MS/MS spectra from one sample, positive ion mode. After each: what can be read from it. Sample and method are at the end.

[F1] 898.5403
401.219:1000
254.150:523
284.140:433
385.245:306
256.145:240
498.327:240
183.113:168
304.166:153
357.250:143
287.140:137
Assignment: No confident match or formula. Retention 6.5 min.

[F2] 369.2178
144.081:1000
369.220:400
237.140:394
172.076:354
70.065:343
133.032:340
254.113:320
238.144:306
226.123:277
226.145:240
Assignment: [M+H]+ of C22H28N2O3, probably Hirsutine, CCC1CN2CCc3c([nH]c4ccccc34)C2CC1C(=COC)C(=O)OC. Retention 6.6 min.
Candidates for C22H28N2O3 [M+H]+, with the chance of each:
- 0.78 Hirsutine, CCC1CN2CCc3c([nH]c4ccccc34)C2CC1C(=COC)C(=O)OC
- 0.05 CCC1CC2CC3(C(=O)OC)c4[nH]c5ccccc5c4CCN(C2CO)C13
- 0.04 Alpha-methylyohimbine, COC(=O)C1C(O)CCC2CN3CCc4c([nH]c5ccc(C)cc45)C3CC21
- 0.13 none of these
Peak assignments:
- 70.065 = C4H8N+
- 144.081 = C10H10N+
- 172.076 = C11H10NO+
- 226.123 = C15H16NO+
- 226.145 = C12H20NO3+
- 237.140 = C16H17N2+
- 238.144 = C13H20NO3+
- 369.220 = C22H29N2O3+ precursor

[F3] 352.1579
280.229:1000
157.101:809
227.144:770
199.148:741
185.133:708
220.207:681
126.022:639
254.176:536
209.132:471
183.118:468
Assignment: Low-mass fragments fit 157.101 C12H13+. Retention 6.6 min.

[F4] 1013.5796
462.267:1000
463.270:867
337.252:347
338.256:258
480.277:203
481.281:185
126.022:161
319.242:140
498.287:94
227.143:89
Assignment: Best ion formula, uncertain: C52H89N2O13S2+. Another ion of the same compound would help confirm this. Retention 6.6 min.
Peak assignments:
- 126.022 = C2H8NO3S+
- 227.143 = C16H19O+
- 338.256 = C19H34N2O3+•
- 462.267 = C26H40NO4S+

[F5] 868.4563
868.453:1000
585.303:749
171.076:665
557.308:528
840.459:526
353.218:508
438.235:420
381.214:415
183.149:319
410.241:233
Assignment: Mass differences fit CO to 840.459. Low-mass fragments fit 171.076 C7H11N2O3+. Retention 6.7 min.

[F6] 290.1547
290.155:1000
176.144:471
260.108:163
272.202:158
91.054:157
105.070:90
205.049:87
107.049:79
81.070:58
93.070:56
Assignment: Low-mass fragments fit 107.049 C7H7O+, 105.070 C8H9+, 93.070 C7H9+, 91.054 C7H7+, 81.070 C6H9+. Often a marker: 91.054 (benzyl or tropylium); isomers are possible. Retention 6.7 min.

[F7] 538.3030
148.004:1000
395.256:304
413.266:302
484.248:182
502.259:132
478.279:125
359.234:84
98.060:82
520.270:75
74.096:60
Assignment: Best ion formula, uncertain: C28H44NO9+. This scan alone may not settle the call. Retention 6.7 min.
Peak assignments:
- 74.096 = C4H12N+
- 98.060 = C5H8NO+
- 478.279 = C26H40NO7+ (C2H4O2 lost)

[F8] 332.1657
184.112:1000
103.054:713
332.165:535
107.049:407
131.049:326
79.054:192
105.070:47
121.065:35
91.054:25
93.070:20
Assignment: C22H22NO2+; most likely C22H22NO2 as [M]+. No structure assigned. Class: Phenylpropanoic acids. Retention 6.7 min.
Peak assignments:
- 79.054 = C6H7+
- 103.054 = C8H7+
- 105.070 = C8H9+
- 107.049 = C7H7O+
- 131.049 = C9H7O+
- 184.112 = C13H14N+
- 332.165 = C22H22NO2+ precursor

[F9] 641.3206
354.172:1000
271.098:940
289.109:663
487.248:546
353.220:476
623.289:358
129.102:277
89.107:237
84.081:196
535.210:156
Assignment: Low-mass fragments fit 129.102 C6H13N2O+, 89.107 C4H13N2+, 84.081 C5H10N+. Often a marker: 84.081 (lysine or pipecolate immonium); isomers are possible. Retention 6.7 min.

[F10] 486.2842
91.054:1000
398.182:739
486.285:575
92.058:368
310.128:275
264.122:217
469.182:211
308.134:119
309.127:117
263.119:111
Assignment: The ion is C26H41NNaO6+. Another ion of the same compound would help confirm this. Retention 6.8 min.

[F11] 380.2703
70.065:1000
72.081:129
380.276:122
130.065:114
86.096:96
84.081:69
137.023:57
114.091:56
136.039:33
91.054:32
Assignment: Best ion formula, uncertain: C24H34N3O+. Retention 6.8 min.
Peak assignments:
- 70.065 = C4H8N+
- 72.081 = C4H10N+
- 84.081 = C5H10N+
- 86.096 = C5H12N+
- 114.091 = C6H12NO+
- 130.065 = C9H8N+

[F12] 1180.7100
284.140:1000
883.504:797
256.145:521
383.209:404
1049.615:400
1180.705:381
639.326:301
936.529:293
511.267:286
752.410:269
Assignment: Not annotated. Retention 6.8 min.

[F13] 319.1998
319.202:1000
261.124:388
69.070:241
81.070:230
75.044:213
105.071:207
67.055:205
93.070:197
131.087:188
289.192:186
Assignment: Low-mass fragments fit 105.071 C8H9+, 93.070 C7H9+, 81.070 C6H9+, 75.044 C3H7O2+, 69.070 C5H9+, 67.055 C5H7+. Retention 6.8 min.

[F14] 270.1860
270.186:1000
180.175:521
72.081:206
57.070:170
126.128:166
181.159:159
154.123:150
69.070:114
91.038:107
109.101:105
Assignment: Best ion formula, uncertain: C18H24NO+. Retention 6.9 min.
Peak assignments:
- 57.070 = C4H9+
- 69.070 = C5H9+
- 72.081 = C4H10N+
- 109.101 = C8H13+
- 126.128 = C8H16N+
- 154.123 = C9H16NO+
- 181.159 = C12H21O+ (C6H3N lost)
- 270.186 = C18H24NO+ precursor

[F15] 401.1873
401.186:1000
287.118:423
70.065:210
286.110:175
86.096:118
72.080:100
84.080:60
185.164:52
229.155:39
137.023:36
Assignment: Tentative formulas, best first: C25H25N2O3+, score 0.27. Low-mass fragments fit 86.096 C5H12N+, 84.080 C5H10N+, 72.080 C4H10N+, 70.065 C4H8N+. Often a marker: 86.096 (leucine or isoleucine immonium), 70.065 (proline immonium); isomers are possible. Retention 6.9 min.

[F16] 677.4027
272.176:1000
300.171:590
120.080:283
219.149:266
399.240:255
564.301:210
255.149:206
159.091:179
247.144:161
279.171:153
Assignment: C37H53N6O6+; most likely C37H52N6O6 as [M+H]+. No structure assigned. Retention 6.9 min.
Candidates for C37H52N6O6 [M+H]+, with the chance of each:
- 0.05 CCC(C)C(NC(=O)C(Cc1c[nH]c2ccccc12)NC(=O)C(NC(=O)C(N)Cc1ccccc1)C(C)C)C(=O)NC(CC(C)C)C(=O)O (in silico)
- 0.03 CCC(C)C(NC(=O)C(Cc1c[nH]c2ccccc12)NC(=O)C(Cc1ccccc1)NC(=O)C(N)C(C)C)C(=O)NC(CC(C)C)C(=O)O (in silico)
- 0.03 CCCC(NC(=O)C(Cc1c[nH]c2ccccc12)NC(=O)C(N)C(C)CC)C(=O)NC(Cc1ccccc1)C(=O)NC(CC(C)C)C(=O)O (in silico)
- 0.89 none of these
Peak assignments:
- 120.080 = C8H10N+
- 159.091 = C10H11N2+
- 219.149 = C13H19N2O+
- 247.144 = C14H19N2O2+
- 255.149 = C16H19N2O+
- 272.176 = C16H22N3O+
- 279.171 = C15H23N2O3+
- 300.171 = C17H22N3O2+
- 399.240 = C22H31N4O3+

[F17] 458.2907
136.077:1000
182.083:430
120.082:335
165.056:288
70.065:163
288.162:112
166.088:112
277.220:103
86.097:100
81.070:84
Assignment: The ion is C27H40NO5+. This scan alone may not settle the call. Retention 6.9 min.
Peak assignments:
- 70.065 = C4H8N+
- 81.070 = C6H9+
- 86.097 = C5H12N+
- 120.082 = C8H10N+
- 136.077 = C8H10NO+

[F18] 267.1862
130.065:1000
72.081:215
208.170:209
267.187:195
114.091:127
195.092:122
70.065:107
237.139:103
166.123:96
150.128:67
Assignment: Best ion formula, uncertain: C18H23N2+. Another ion of the same compound would help confirm this. Retention 6.9 min.
Peak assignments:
- 70.065 = C4H8N+
- 72.081 = C4H10N+
- 130.065 = C9H8N+
- 150.128 = C10H16N+
- 195.092 = C13H11N2+ (C5H12 lost)
- 237.139 = C16H17N2+ (C2H6 lost)
- 267.187 = C18H23N2+ precursor

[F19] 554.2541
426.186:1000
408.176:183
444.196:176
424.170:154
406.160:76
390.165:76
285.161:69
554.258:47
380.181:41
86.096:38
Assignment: Tentative formulas, best first: C26H40N3O8S+, score 0.38. Retention 7.0 min.

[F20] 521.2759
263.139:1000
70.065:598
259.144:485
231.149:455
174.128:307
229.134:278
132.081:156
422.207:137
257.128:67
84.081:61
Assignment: C29H37N4O5+; most likely C29H36N4O5 as [M+H]+. No structure assigned. Retention 7.0 min.
Peak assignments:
- 70.065 = C4H8N+
- 84.081 = C5H10N+
- 132.081 = C9H10N+
- 174.128 = C12H16N+
- 229.134 = C14H17N2O+
- 231.149 = C14H19N2O+
- 257.128 = C15H17N2O2+
- 259.144 = C15H19N2O2+
- 263.139 = C14H19N2O3+
- 422.207 = C24H28N3O4+ (C5H9NO lost)

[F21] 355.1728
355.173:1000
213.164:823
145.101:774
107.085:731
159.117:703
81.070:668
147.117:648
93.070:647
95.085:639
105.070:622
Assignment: Tentative formulas, best first: C16H28NaO7+, score 0.13. Low-mass fragments fit 159.117 C12H15+, 147.117 C11H15+, 145.101 C11H13+, 107.085 C8H11+, 105.070 C8H9+, 95.085 C7H11+, 93.070 C7H9+, 81.070 C6H9+. Retention 7.0 min.

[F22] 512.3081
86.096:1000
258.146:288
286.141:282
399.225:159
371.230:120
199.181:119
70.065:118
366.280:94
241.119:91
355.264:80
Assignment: Low-mass fragments fit 86.096 C5H12N+, 70.065 C4H8N+. Often a marker: 86.096 (leucine or isoleucine immonium); isomers are possible. Retention 7.0 min.

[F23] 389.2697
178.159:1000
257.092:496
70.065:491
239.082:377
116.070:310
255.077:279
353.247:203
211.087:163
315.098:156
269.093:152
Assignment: Mass differences fit 2 H2O to 353.247. Low-mass fragments fit 116.070 C5H10NO2+, 70.065 C4H8N+. Often a marker: 70.065 (proline immonium); isomers are possible. Retention 7.0 min.

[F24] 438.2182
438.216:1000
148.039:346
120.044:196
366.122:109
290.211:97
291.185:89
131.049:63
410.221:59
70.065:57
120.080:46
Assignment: Low-mass fragments fit 70.065 C4H8N+. Often a marker: 70.065 (proline immonium); isomers are possible. Retention 7.1 min.

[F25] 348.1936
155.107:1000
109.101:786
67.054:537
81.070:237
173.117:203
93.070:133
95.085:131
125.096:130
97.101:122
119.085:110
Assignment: Best ion formula, uncertain: C21H27NNaO2+. Another ion of the same compound would help confirm this. Retention 7.2 min.
Peak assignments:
- 67.054 = C5H7+
- 81.070 = C6H9+
- 93.070 = C7H9+
- 95.085 = C7H11+
- 97.101 = C7H13+
- 109.101 = C8H13+
- 119.085 = C9H11+
- 125.096 = C8H13O+
- 155.107 = C9H15O2+

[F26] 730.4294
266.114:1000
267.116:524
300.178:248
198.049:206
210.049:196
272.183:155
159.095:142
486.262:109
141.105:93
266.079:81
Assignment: C40H56N7O6+; most likely C40H55N7O6 as [M+H]+. No structure assigned. This scan alone may not settle the call. Retention 7.3 min.
Peak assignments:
- 210.049 = C6H6N6O3+•
- 266.079 = C12H8N7O+
- 266.114 = C12H16N3O4+
- 267.116 = C21H15+
- 272.183 = C10H22N7O2+
- 300.178 = C11H22N7O3+

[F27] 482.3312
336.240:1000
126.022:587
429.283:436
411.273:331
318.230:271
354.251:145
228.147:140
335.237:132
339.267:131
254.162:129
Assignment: Tentatively 7-oxo-glycodeoxycholate, CC(CCC(=O)NCC(=O)O)C1CCC2C3C(=O)CC4CC(O)CCC4(C)C3CC(O)C12C (C26H41NO6, [M+NH4]+). Class: Steroids and steroid derivatives. What was isolated is the M+1 isotope of that ion. Retention 7.3 min.

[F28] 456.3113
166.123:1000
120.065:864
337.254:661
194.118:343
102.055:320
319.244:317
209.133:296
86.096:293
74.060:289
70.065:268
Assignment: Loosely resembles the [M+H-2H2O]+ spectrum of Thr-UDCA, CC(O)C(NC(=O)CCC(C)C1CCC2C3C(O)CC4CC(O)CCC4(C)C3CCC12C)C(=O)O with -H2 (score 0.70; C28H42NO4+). Tentative formulas, best first: C28H42NO4+, score 0.90. If C28H42NO4+: main product ions: 337.254 C24H33O+, 209.133 C16H17+, 194.118 C11H16NO2+, 166.123 C10H16NO+, 120.065 C4H10NO3+, 102.055 C4H8NO2+, 86.096 C5H12N+, 74.060 C3H8NO+, 70.065 C4H8N+. Retention 7.4 min.

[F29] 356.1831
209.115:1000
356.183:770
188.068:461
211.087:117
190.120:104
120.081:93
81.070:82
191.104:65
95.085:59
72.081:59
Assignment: Best ion formula, uncertain: C19H27NNaO4+. Retention 7.4 min.
Peak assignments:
- 72.081 = C4H10N+
- 81.070 = C6H9+
- 95.085 = C7H11+
- 120.081 = C8H10N+
- 188.068 = C9H11NNaO2+
- 190.120 = C10H17NNaO+
- 191.104 = C10H16NaO2+
- 209.115 = C10H18NaO3+
- 356.183 = C19H27NNaO4+ precursor

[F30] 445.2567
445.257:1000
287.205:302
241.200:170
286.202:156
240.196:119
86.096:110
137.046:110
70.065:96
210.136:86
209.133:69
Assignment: Low-mass fragments fit 137.046 C5H5N4O+, 86.096 C5H12N+, 70.065 C4H8N+. Often a marker: 86.096 (leucine or isoleucine immonium), 70.065 (proline immonium); isomers are possible. Retention 7.4 min.

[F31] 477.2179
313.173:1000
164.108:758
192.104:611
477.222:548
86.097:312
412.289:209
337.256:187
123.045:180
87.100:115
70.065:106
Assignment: Low-mass fragments fit 86.097 C5H12N+, 70.065 C4H8N+. Often a marker: 86.097 (leucine or isoleucine immonium); isomers are possible. Retention 7.4 min.

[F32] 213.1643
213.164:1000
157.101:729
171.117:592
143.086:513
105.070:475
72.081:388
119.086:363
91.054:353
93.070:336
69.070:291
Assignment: Mass differences fit C3H6 to 171.117, C4H8 to 157.101. Low-mass fragments fit 171.117 C13H15+, 157.101 C12H13+, 143.086 C11H11+, 119.086 C9H11+, 105.070 C8H9+, 93.070 C7H9+, 91.054 C7H7+, 69.070 C5H9+. Often a marker: 91.054 (benzyl or tropylium); isomers are possible. Retention 7.5 min.

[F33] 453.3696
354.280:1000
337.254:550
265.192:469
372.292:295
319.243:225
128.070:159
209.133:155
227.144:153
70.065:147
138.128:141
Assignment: Best ion formula, uncertain: C26H49N2O4+. Retention 7.5 min.
Peak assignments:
- 70.065 = C4H8N+
- 128.070 = C6H10NO2+
- 138.128 = C9H16N+
- 209.133 = C16H17+
- 227.144 = C16H19O+
- 265.192 = C15H25N2O2+
- 354.280 = C24H36NO+ (C2H13NO3 lost)

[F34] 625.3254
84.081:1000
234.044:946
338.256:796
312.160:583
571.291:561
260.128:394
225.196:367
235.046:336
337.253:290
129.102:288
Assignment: Low-mass fragments fit 129.102 C6H13N2O+, 84.081 C5H10N+. Often a marker: 84.081 (lysine or pipecolate immonium); isomers are possible. Retention 7.5 min.

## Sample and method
Organism: Burkholderia
Mass spectrometer: Orbitrap ID-X
Sample: method: Orbitrap ID-X LC-MS/MS; extract: butanol; medium: 2S4G
Dataset: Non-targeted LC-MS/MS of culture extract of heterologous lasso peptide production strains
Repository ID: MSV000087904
